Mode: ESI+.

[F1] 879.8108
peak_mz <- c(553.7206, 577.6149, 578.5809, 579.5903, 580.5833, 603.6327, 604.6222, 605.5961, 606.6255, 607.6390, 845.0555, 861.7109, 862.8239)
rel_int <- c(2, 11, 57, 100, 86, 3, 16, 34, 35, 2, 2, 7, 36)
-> Best ion formula, uncertain: C54H107N2O6+. This scan alone may not settle the call. tR 71.5 min.

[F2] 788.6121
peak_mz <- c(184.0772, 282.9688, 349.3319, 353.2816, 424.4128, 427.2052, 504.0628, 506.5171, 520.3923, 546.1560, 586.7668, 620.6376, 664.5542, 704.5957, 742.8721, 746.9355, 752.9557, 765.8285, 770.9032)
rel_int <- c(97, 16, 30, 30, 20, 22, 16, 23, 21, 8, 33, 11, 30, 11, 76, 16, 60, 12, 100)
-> The ion is C44H87NO8P+. tR 71.4 min.

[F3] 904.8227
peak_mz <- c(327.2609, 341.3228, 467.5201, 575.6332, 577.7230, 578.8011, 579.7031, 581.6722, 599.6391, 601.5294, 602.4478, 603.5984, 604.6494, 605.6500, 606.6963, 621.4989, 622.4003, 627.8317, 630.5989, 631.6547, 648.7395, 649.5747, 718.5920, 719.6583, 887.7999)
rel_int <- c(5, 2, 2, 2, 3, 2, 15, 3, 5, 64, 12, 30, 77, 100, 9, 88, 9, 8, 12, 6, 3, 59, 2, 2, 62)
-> Best ion formula, uncertain: C57H108NO6+. What was isolated is the M+2 isotope of that ion. tR 71.5 min.

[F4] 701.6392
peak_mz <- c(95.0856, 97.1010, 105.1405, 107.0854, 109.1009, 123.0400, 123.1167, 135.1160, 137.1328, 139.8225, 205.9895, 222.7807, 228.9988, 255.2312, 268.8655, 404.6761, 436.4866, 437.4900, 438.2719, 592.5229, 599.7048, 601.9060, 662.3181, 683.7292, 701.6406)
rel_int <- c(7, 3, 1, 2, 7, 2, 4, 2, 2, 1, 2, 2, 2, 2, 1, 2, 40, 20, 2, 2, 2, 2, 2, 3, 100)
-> Best ion formula, uncertain: C44H86NaO4+. Another ion of the same compound would help confirm this. tR 71.4 min.

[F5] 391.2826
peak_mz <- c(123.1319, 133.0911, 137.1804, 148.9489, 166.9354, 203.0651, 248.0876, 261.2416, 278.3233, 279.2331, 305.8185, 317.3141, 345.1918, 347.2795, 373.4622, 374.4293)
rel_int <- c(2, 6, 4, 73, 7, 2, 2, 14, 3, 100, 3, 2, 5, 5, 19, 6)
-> Best ion formula, uncertain: C24H39O4+. This scan alone may not settle the call. tR 71.5 min.

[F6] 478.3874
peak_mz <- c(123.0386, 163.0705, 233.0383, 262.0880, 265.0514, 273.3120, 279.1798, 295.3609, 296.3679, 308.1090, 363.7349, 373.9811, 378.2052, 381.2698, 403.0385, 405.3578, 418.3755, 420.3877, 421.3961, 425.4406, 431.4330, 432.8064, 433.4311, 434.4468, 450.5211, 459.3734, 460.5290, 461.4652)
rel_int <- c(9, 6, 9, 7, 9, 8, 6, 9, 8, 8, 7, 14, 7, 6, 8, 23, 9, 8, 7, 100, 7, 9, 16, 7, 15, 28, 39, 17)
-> Best ion formula, uncertain: C29H52NO4+. tR 70.9 min.

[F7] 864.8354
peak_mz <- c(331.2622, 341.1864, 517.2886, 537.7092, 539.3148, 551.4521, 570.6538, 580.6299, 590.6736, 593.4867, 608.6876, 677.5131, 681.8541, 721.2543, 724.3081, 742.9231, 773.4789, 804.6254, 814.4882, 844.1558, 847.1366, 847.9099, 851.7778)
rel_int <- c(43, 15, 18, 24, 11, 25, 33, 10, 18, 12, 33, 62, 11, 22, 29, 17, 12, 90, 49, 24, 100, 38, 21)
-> Best ion formula, uncertain: C55H110NO5+. This scan alone may not settle the call. tR 71.3 min.

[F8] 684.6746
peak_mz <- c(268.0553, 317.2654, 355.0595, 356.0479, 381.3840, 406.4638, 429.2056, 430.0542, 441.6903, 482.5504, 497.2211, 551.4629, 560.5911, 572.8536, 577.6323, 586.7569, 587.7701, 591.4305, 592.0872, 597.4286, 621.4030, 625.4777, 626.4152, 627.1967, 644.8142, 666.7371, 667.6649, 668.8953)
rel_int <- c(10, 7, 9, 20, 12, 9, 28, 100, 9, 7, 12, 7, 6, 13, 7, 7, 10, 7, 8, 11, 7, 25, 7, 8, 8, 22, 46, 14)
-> Likely siloxane background ion. This scan alone may not settle the call. tR 71.0 min.

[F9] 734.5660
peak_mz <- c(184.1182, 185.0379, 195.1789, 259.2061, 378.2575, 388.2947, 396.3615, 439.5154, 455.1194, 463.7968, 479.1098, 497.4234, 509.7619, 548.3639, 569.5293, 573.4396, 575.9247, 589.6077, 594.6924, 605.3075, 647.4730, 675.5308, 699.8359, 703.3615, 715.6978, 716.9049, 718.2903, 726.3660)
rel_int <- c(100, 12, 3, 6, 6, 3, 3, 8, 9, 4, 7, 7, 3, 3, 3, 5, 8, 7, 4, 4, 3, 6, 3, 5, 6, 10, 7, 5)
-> Best ion formula, uncertain: C40H81NO8P+. This scan alone may not settle the call. tR 71.6 min.

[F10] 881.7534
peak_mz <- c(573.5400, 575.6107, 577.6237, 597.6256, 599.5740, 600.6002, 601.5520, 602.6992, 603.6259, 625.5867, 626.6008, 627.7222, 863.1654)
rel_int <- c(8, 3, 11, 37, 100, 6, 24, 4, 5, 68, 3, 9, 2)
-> Likely formula C55H102O6 ([M+Na]+, ion C55H102NaO6+). Class: Glycerolipids. This scan alone may not settle the call. tR 71.6 min.
Assigned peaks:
625.5867 C41H78NaO2+

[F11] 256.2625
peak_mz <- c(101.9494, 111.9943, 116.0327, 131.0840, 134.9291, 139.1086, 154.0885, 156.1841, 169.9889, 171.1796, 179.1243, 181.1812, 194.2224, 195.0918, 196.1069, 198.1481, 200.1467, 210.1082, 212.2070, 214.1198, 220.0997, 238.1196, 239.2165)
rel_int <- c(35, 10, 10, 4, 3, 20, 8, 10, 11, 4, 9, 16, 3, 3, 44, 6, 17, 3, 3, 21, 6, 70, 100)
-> Best ion formula, uncertain: C16H34NO+. This scan alone may not settle the call. tR 71.2 min.

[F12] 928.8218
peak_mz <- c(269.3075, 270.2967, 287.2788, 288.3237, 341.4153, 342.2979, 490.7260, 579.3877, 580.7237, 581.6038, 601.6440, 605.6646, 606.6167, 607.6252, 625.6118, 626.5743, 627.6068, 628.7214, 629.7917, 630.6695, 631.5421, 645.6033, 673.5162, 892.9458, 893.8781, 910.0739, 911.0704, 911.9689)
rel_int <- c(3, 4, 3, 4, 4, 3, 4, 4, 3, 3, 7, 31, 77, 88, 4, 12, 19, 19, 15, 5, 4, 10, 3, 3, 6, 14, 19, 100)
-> Best ion formula, uncertain: C59H108NO6+. What was isolated is the M+2 isotope of that ion. tR 71.5 min.

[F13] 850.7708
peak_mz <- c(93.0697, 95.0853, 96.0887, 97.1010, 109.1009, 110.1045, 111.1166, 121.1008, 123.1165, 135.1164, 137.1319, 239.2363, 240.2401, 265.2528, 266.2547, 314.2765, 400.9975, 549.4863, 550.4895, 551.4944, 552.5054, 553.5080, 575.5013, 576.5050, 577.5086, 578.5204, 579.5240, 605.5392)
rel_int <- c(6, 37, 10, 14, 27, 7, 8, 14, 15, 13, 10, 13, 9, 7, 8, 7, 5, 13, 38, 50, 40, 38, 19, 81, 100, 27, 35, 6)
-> Best ion formula, uncertain: C53H102NO6+. What was isolated is the M+2 isotope of that ion. tR 70.7 min.

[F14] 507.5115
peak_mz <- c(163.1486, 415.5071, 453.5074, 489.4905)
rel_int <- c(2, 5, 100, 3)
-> Best ion formula, uncertain: C34H67O2+. This scan alone may not settle the call. tR 71.1 min.

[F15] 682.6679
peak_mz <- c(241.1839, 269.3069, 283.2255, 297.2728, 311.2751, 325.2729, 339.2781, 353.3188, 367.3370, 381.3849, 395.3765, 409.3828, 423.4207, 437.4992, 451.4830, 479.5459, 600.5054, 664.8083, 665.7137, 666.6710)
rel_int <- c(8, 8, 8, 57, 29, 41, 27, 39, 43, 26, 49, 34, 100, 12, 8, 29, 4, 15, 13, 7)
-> Best ion formula, uncertain: C43H88NO4+. tR 70.7 min.
Assigned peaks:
283.2255 C17H31O3+
325.2729 C20H37O3+
353.3188 C26H41+
367.3370 C27H43+
423.4207 C28H55O2+

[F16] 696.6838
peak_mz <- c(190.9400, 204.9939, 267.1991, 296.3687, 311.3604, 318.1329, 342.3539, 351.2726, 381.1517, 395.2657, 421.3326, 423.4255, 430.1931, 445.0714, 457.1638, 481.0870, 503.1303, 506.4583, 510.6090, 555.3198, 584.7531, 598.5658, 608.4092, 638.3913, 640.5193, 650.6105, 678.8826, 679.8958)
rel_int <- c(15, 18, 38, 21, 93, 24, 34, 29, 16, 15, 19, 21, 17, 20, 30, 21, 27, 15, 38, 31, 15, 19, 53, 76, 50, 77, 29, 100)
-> Best ion formula, uncertain: C44H90NO4+. tR 71.2 min.

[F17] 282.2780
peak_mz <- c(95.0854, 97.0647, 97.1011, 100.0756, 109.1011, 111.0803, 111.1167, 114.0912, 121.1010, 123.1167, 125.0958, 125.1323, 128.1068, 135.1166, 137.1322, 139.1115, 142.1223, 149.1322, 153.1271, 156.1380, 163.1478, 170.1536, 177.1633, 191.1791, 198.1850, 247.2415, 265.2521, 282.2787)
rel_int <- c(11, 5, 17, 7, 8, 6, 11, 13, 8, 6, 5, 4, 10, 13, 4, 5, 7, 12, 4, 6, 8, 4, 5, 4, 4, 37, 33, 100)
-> A weak lead: FA 18:1 amide, C18H35NO, [M+H]+. tR 71.2 min.
Assigned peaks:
95.0854 C7H11+ (C11H25NO lost)
97.0647 C6H9O+ (C12H27N lost)
97.1011 C7H13+ (C11H23NO lost)
100.0756 C5H10NO+ (C13H26 lost)
109.1011 C8H13+ (C10H23NO lost)
111.0803 C7H11O+ (C11H25N lost)
111.1167 C8H15+ (C10H21NO lost)
114.0912 C6H12NO+ (C12H24 lost)
121.1010 C9H13+ (C9H23NO lost)
123.1167 C9H15+ (C9H21NO lost)
125.0958 C8H13O+ (C10H23N lost)
125.1323 C9H17+ (C9H19NO lost)
128.1068 C7H14NO+ (C11H22 lost)
135.1166 C10H15+ (C8H21NO lost)
137.1322 C10H17+ (C8H19NO lost)
139.1115 C9H15O+ (C9H21N lost)
142.1223 C8H16NO+ (C10H20 lost)
149.1322 C11H17+ (C7H19NO lost)
153.1271 C10H17O+ (C8H19N lost)
156.1380 C9H18NO+ (C9H18 lost)
170.1536 C10H20NO+ (C8H16 lost)
198.1850 C12H24NO+ (C6H12 lost)
247.2415 C18H31+ (H2O + NH3 lost)
265.2521 C18H33O+ (NH3 lost)
282.2787 C18H36NO+ (precursor)

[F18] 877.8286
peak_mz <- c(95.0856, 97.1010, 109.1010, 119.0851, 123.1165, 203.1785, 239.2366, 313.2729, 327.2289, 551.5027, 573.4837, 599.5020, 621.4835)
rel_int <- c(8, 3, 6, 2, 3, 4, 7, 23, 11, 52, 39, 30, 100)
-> Best ion formula, uncertain: C55H109N2O5+. Another ion of the same compound would help confirm this. tR 70.6 min.

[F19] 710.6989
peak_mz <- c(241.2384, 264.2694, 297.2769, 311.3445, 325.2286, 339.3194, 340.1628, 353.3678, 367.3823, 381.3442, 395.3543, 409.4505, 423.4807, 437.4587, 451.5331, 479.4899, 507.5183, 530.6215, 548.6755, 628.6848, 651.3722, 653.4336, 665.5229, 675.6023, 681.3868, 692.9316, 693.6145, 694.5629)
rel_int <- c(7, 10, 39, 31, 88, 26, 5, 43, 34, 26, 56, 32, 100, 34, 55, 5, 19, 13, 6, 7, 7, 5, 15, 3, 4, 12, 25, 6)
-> Best ion formula, uncertain: C45H92NO4+. tR 71.6 min.

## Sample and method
Organism: Mus musculus
Mass spectrometer: LTQ Orbitrap Velos
Material: brain cortex
Extract: MPLEx chloroform/methanol, lipid phase
Method: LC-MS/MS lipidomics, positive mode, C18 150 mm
Treatment: wild-type West Nile virus
Time: 4 days
Strain: C57BL/6J
Title: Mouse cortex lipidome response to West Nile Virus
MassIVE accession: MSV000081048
